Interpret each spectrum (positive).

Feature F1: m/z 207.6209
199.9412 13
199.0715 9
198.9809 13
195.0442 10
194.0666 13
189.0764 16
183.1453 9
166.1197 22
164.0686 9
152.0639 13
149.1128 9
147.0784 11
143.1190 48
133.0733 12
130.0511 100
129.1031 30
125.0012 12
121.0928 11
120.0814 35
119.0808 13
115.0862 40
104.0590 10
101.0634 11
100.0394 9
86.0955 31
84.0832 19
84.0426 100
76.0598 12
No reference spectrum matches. No formula scored well. It comes off at 1.2 min.

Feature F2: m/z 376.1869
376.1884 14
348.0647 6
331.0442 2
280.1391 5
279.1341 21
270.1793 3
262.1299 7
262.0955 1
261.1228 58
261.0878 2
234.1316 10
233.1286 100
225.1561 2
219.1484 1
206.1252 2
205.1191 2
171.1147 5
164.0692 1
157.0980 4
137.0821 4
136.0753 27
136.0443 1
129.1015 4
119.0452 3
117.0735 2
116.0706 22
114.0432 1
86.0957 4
[M+H]+ of C19H25N3O5; probably Pro-Tyr-Pro, O=C(NC(Cc1ccc(O)cc1)C(=O)N1CCCC1C(=O)O)C1CCCN1 or a near isomer. It comes off at 1.3 min.
Structure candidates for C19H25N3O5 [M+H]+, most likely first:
Pro-Tyr-Pro, O=C(NC(Cc1ccc(O)cc1)C(=O)N1CCCC1C(=O)O)C1CCCN1 (73%)
none of these (27%)

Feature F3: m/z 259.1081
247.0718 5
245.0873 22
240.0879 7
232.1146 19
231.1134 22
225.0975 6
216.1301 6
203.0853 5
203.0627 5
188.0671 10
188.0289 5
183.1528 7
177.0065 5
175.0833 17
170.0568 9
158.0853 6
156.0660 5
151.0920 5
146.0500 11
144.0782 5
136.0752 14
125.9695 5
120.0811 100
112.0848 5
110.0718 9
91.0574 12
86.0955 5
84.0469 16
Likely formula C14H14N2O3 ([M+H]+, ion C14H15N2O3+). A better scan would help confirm this. It comes off at 1.3 min.

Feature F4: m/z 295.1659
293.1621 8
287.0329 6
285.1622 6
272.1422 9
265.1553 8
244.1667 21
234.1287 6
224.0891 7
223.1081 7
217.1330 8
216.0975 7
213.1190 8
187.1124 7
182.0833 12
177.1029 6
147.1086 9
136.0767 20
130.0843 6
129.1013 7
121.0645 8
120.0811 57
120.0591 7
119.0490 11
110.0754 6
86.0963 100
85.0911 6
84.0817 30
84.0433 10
Fragments: 120.0811 C8H10N+, 86.0963 C5H12N+. [M+H]+ of C15H22N2O4; probably H-Leu-Tyr-OH, CC(C)CC(N)C(=O)NC(Cc1ccc(O)cc1)C(=O)O or a near isomer. Likely class: Carboxylic acids and derivatives. It comes off at 1.3 min.
Structure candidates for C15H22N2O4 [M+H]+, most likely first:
H-Leu-Tyr-OH, CC(C)CC(N)C(=O)NC(Cc1ccc(O)cc1)C(=O)O (7%)
Ile-Tyr, CCC(C)C(N)C(=O)NC(Cc1ccc(O)cc1)C(=O)O (4%)
none of these (89%)

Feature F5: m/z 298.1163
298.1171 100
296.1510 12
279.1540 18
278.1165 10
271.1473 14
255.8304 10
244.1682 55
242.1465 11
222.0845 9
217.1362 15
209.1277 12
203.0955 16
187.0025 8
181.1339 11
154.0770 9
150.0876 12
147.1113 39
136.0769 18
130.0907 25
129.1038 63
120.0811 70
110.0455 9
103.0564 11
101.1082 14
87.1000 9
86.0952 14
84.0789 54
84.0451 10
The ion is C14H17N3NaO3+. This ion alone may not settle the call. It comes off at 1.3 min.

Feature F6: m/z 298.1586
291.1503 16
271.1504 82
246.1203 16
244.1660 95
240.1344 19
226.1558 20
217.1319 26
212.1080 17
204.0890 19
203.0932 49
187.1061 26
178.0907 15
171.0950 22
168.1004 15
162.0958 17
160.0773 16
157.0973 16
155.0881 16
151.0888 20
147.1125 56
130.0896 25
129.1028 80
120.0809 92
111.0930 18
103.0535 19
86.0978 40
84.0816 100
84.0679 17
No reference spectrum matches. No formula scored well. Small ions: 120.0809 C8H10N+, 111.0930 C6H11N2+, 86.0978 C5H12N+, 84.0816 C5H10N+. Often a marker: 120.0809 (phenylalanine immonium), 86.0978 (leucine or isoleucine immonium), 84.0816 (lysine or pipecolate immonium); isomers are possible. It comes off at 1.3 min.

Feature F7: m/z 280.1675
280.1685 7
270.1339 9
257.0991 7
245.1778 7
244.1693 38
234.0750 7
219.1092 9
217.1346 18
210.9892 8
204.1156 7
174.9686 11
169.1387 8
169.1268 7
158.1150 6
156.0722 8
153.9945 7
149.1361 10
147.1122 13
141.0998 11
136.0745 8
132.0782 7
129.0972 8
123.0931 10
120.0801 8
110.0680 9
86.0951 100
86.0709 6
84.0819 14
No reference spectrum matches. Candidate ion formulas, none certain: C19H22NO+ (score 0.16, explains 35%). Small ions: 123.0931 C7H11N2+, 86.0951 C5H12N+, 84.0819 C5H10N+. Often a marker: 86.0951 (leucine or isoleucine immonium); isomers are possible. It comes off at 1.3 min.

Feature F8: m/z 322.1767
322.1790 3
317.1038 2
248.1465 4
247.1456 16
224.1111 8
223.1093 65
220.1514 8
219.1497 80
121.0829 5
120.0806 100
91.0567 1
Fragment formulas: 219.1497 C13H19N2O+, 120.0806 C8H10N+. [M+H]+ of C16H23N3O4; probably Val-Phe-Gly, CC(C)C(N)C(=O)NC(Cc1ccccc1)C(=O)NCC(=O)O or a near isomer. Likely class: Polypeptides. It comes off at 1.4 min.
Structure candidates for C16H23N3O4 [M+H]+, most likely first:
Val-Phe-Gly, CC(C)C(N)C(=O)NC(Cc1ccccc1)C(=O)NCC(=O)O (79%)
none of these (21%)

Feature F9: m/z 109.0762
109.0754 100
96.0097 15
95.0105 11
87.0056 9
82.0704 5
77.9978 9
Ion formula probably C6H9N2+. It comes off at 1.4 min.

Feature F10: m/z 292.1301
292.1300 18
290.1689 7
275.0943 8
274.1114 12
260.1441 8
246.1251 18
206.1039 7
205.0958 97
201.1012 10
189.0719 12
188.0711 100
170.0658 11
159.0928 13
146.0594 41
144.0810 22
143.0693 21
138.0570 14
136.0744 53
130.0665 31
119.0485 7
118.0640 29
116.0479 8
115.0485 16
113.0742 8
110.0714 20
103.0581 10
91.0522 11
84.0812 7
Fragments: 205.0958 C11H13N2O2+, 188.0711 C11H10NO2+. [M+H]+ of C14H17N3O4; probably NC(CO)C(=O)NC(Cc1c[nH]c2ccccc12)C(=O)O or a near isomer. Likely class: Carboxylic acids and derivatives. It comes off at 1.4 min.
Structure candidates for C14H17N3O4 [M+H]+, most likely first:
NC(CO)C(=O)NC(Cc1c[nH]c2ccccc12)C(=O)O (71%)
NC(COC(=O)C(N)Cc1c[nH]c2ccccc12)C(=O)O (4%)
none of these (25%)

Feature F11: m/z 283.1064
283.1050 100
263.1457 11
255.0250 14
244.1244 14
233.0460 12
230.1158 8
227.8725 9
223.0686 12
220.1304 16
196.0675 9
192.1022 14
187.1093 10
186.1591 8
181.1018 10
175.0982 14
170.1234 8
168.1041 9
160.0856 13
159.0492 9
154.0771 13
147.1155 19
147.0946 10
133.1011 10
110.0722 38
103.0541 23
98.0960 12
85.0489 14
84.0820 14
[M+Na]+ of C14H16N2O3; probably cyclo(tyrosyl-prolyl), O=C1NC(Cc2ccc(O)cc2)C(=O)N2CCCC12 or a near isomer. Likely class: Carboxylic acids and derivatives. This ion alone may not settle the call. It comes off at 1.5 min.

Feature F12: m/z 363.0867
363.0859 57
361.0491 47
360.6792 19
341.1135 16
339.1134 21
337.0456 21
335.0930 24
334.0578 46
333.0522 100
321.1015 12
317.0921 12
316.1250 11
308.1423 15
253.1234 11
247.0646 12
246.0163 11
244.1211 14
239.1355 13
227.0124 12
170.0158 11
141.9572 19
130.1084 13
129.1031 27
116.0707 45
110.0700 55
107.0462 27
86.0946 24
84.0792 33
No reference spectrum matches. No formula scored well. Mass differences fit CO to 335.0930. Small ions: 116.0707 C5H10NO2+, 86.0946 C5H12N+, 84.0792 C5H10N+. Often a marker: 86.0946 (leucine or isoleucine immonium), 84.0792 (lysine or pipecolate immonium); isomers are possible. It comes off at 1.5 min.

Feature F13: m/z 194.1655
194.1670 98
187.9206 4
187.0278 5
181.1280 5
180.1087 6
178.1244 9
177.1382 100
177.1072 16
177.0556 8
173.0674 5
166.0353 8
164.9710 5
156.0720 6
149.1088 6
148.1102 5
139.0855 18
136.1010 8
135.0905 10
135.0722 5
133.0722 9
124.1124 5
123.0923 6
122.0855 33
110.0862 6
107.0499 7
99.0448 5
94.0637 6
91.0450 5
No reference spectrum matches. No formula scored well. Mass differences fit NH3 to 177.1382, C3H9N to 135.0905. Small ions: 124.1124 C8H14N+, 123.0923 C7H11N2+. It comes off at 1.5 min.

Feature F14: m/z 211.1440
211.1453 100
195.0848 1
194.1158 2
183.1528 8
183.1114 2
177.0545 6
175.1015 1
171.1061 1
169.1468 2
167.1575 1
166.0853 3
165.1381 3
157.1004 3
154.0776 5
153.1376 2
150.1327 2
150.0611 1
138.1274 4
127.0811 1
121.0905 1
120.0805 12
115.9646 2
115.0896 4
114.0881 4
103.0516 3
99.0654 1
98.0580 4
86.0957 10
Fragment formulas: 166.0853 C9H12NO2+, 165.1381 C10H17N2+, 138.1274 C9H16N+, 120.0805 C8H10N+, 103.0516 C3H7N2O2+, 86.0957 C5H12N+. [M+H]+ of C11H18N2O2; a weak lead is Cyclo(proline-leucine), CC(C)CC1NC(=O)C2CCCN2C1=O or something close to it. It comes off at 1.5 min.

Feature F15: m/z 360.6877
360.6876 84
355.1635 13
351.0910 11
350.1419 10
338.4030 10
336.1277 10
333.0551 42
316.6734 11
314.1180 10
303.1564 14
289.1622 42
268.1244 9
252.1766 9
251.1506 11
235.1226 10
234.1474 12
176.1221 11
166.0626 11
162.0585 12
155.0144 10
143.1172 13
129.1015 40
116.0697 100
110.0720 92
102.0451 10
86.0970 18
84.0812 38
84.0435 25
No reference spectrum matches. No formula scored well. Small ions: 116.0697 C5H10NO2+, 86.0970 C5H12N+, 84.0812 C5H10N+. Often a marker: 86.0970 (leucine or isoleucine immonium), 84.0812 (lysine or pipecolate immonium); isomers are possible. It comes off at 1.5 min.

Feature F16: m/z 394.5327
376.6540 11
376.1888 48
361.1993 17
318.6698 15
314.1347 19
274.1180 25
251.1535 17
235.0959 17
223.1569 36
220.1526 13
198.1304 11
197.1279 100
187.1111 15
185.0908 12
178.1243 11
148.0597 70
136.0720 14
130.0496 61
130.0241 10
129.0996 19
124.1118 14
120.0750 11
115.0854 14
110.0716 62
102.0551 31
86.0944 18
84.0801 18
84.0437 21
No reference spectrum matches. No formula scored well. Small ions: 115.0854 C5H11N2O+, 102.0551 C4H8NO2+, 84.0801 C5H10N+. Often a marker: 84.0801 (lysine or pipecolate immonium); isomers are possible. It comes off at 1.6 min.

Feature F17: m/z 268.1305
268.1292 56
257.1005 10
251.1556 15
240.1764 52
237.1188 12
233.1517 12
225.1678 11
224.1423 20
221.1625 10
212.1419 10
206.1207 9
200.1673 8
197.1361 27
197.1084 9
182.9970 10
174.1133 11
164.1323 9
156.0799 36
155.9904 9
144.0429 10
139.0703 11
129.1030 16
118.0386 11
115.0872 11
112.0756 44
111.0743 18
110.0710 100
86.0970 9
Likely formula C12H17N3O4 ([M+H]+, ion C12H18N3O4+). Likely class: Carboxylic acids and derivatives. A better scan would help confirm this. It comes off at 1.6 min.

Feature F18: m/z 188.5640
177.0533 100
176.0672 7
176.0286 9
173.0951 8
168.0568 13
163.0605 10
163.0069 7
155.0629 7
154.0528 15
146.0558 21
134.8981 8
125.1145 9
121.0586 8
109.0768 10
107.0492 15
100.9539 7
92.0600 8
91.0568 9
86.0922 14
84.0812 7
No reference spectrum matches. No formula scored well. It comes off at 1.6 min.

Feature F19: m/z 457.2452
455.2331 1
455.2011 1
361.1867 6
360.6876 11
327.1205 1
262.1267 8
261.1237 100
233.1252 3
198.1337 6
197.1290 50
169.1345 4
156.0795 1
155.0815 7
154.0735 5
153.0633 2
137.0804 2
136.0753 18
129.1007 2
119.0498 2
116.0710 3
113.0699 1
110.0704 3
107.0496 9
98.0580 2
Peaks explained: 261.1237 C14H17N2O3+, 197.1290 C10H17N2O2+, 136.0753 C8H10NO+, 107.0496 C7H7O+. [M+H]+ of C24H32N4O5; a weak lead is Mabetailiamide, CC(C)C1NC(=O)C2CCCN2C(=O)C(Cc2ccc(O)cc2)NC(=O)C2CCCN2C1=O or something close to it. Likely class: Carboxylic acids and derivatives. It comes off at 1.7 min.
Structure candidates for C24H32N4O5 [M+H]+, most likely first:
Mabetailiamide, CC(C)C1NC(=O)C2CCCN2C(=O)C(Cc2ccc(O)cc2)NC(=O)C2CCCN2C1=O (59%)
none of these (41%)

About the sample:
Study organism: Escherichia coli
Acquired on: maXis 4G
Material: culture supernatant
Medium: tryptic soy broth
Extract: solid-phase extraction, methanol eluate
Data set: AMG Bloom Attack
Repository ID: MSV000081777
